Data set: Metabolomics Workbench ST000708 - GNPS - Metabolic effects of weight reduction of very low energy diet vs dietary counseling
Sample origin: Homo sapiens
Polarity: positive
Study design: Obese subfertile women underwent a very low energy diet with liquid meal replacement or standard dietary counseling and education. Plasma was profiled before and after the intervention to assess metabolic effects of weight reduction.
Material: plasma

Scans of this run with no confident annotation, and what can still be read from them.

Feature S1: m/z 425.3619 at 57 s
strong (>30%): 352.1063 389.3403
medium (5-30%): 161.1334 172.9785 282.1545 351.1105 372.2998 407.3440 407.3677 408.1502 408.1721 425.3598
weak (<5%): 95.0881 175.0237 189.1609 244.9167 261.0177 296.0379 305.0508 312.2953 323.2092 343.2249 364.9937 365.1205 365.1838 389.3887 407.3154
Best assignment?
Losses from the precursor: 2 H2O to 389.3403. Low-mass fragments fit 161.1334 C12H17+. Formula: undetermined. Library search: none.

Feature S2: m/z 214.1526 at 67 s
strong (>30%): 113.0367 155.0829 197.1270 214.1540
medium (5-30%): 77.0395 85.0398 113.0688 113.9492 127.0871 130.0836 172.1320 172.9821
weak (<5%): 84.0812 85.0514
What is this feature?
Formula: undetermined. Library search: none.

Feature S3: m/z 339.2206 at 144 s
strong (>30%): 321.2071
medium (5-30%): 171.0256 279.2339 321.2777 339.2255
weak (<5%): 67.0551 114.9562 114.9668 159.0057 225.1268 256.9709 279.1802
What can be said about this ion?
Tentative formulas, best first: C16H35O5S+ (47% of fragment height); C18H32N2O2P+ (44% of fragment height). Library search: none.

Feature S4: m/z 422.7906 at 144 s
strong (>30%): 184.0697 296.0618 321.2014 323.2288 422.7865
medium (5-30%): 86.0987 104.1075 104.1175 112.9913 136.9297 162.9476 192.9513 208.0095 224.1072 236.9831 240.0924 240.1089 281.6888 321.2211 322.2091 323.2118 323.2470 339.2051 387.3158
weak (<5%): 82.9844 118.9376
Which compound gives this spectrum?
Low-mass fragments fit 104.1175 C4H14N3+, 104.1075 C5H14NO+. Commonly read as 104.1075 (choline), though other structures fit. Formula: undetermined. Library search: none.

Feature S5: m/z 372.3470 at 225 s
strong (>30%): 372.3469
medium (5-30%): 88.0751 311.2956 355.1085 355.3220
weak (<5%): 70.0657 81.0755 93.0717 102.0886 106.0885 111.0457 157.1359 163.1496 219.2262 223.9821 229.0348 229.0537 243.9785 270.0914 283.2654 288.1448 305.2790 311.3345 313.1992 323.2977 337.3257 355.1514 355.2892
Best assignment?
Best ion formula, uncertain: C22H46NO3+. The call may need more than this one scan.
Chance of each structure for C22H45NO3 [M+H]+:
  N,N-bis(2-hydroxyethyl)octadec-9-en-1-amine oxide, CCCCCCCCC=CCCCCCCCC[N+]([O-])(CCO)CCO: 0.31
  not listed: 0.69

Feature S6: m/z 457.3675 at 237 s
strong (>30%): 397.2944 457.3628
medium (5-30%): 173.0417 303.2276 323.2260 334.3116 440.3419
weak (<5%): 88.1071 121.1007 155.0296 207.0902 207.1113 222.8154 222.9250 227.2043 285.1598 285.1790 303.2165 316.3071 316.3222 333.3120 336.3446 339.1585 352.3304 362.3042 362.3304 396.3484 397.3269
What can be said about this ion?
Best ion formula, uncertain: C28H50NaO3+. Another ion of the same compound would help confirm this.

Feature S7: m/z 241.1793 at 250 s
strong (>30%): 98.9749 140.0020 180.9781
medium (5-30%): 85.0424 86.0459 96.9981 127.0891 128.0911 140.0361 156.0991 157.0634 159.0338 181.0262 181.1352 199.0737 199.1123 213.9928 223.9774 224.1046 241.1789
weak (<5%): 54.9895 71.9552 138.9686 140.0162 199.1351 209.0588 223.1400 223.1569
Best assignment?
Best ion formula, uncertain: C14H25O3+. Another ion of the same compound would help confirm this. Much of the strong signal is not assigned to this ion.

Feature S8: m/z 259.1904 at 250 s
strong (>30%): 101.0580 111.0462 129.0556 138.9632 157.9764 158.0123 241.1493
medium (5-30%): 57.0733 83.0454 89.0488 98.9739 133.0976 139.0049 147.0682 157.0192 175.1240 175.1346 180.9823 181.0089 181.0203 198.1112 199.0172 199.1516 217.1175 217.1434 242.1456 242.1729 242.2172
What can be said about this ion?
Losses from the precursor: C3H6 to 217.1434. C14H27O4+; most likely C14H26O4 as [M+H]+. No structure assigned. Much of the strong signal is not assigned to this ion.

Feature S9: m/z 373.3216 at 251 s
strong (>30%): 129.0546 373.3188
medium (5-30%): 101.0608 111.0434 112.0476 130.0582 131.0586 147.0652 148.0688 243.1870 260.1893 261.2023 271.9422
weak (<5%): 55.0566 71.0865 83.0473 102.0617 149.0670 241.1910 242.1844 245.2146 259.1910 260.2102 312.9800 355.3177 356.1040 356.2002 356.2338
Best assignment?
Low-mass fragments fit 101.0608 C5H9O2+, 71.0865 C5H11+. Formula: undetermined. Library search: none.

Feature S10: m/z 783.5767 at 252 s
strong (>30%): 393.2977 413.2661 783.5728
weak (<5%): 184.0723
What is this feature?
C46H80NaO8+; most likely C46H80O8 as [M+Na]+. No structure assigned.

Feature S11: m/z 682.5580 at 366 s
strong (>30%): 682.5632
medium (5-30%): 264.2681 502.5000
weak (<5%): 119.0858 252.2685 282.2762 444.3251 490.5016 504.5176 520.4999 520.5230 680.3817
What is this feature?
Low-mass fragments fit 119.0858 C9H11+. Tentative formulas, best first: C47H72NO2+ (90% of fragment height). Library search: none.

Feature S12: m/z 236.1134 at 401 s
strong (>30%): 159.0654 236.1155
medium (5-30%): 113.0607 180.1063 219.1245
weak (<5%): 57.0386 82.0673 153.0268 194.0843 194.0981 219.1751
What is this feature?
Low-mass fragments fit 113.0607 C6H9O2+. Tentative formulas, best first: C9H18NO6+ (53% of fragment height). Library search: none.

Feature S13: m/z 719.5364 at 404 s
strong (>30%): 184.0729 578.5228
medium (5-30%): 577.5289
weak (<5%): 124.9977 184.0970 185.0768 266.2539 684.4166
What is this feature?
Best ion formula, uncertain: C39H77NO8P+. Likely class: Glycerophospholipids. What was isolated is the M+1 isotope of that ion.

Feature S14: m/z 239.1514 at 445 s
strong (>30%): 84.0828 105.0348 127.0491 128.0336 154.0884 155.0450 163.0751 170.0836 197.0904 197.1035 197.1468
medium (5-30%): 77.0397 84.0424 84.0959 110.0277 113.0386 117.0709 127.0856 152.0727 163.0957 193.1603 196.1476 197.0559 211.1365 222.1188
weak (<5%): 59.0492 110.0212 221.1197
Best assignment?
Losses from the precursor: C3H6 to 197.1035. Low-mass fragments fit 117.0709 C9H9+, 77.0397 C6H5+. Formula: undetermined. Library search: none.

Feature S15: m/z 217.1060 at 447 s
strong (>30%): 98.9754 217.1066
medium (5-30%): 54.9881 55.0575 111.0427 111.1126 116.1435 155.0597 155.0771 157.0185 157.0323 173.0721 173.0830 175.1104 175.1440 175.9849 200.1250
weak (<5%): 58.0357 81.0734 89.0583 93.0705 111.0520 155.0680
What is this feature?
Low-mass fragments fit 93.0705 C7H9+. Formula: undetermined. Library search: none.

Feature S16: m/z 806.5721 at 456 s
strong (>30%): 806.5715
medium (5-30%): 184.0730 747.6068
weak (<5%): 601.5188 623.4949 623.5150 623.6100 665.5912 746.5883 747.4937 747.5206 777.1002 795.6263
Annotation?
Losses from the precursor: C3H9N to 747.4937. C46H81NO8P+; most likely C46H80NO8P as [M+H]+. No structure assigned. Likely class: Glycerophospholipids.

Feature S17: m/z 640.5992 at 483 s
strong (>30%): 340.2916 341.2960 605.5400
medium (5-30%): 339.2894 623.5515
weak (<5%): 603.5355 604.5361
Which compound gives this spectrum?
The ion is C41H79NNaO2+. Another ion of the same compound would help confirm this. Much of the strong signal is not assigned to this ion.

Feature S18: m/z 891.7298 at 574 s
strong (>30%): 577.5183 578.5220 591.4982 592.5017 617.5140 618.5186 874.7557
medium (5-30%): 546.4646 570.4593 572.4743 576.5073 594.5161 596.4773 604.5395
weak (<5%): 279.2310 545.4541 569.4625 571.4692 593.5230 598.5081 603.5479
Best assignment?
Best ion formula, uncertain: C57H96NO6+.

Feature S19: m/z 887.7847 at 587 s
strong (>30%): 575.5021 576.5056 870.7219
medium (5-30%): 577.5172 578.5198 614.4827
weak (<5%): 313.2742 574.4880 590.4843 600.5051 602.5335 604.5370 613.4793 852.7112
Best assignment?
Best ion formula, uncertain: C56H104NO6+. What was isolated is the M+1 isotope of that ion.
